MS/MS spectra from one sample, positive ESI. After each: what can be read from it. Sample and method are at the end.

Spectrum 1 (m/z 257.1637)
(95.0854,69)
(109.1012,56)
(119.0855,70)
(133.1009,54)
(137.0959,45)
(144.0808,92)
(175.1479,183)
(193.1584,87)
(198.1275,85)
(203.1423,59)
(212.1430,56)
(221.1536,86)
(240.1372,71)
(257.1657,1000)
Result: Mass differences fit NH3 to 240.1372, CH3NO to 212.1430. Formula candidates: C16H21N2O+ (score 0.86, explains 90%). If right, neutral C16H20N2O, [M+H]+. Assuming C16H21N2O+: main product ions: 240.1372 C16H18NO+, 212.1430 C15H18N+, 203.1423 C14H19O+, 198.1275 C14H16N+, 175.1479 C13H19+, 144.0808 C10H10N+, 137.0959 C9H13O+, 133.1009 C10H13+, 119.0855 C9H11+, 109.1012 C8H13+, 95.0854 C7H11+. Retention time: 234 s.

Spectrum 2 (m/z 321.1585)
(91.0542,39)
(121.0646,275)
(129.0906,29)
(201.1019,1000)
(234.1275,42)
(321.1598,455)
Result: Ion formula probably C20H21N2O2+. Retention time: 262 s.
Peak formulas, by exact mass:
- 121.0646 C8H9O+
- 201.1019 C12H13N2O+
- 234.1275 C17H16N+ (loss of C3H5NO2)
- 321.1598 C20H21N2O2+ (precursor)

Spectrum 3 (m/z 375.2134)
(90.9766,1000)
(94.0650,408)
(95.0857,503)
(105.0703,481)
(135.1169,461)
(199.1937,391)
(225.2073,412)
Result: The ion is C20H32NaO5+. Another ion of the same compound would help confirm this. Retention time: 266 s.

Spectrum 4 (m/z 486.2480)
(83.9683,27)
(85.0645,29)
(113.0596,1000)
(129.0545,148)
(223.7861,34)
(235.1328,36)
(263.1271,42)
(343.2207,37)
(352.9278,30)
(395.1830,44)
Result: Ion formula probably C27H36NO7+. Retention time: 342 s.
Peak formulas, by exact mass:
- 113.0596 C6H9O2+
- 129.0545 C6H9O3+
- 263.1271 C15H19O4+

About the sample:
Sample origin: Homo sapiens
MS platform: Q Exactive
Preparation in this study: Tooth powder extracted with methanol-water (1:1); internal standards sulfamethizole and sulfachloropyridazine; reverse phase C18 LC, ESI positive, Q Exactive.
Material: tooth powder
Extract: methanol-water (1:1)
Clinical group: no disease reported
Method: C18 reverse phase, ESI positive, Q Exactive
Dataset: phase2 1000 teeth
Tags: Teeth, Stains
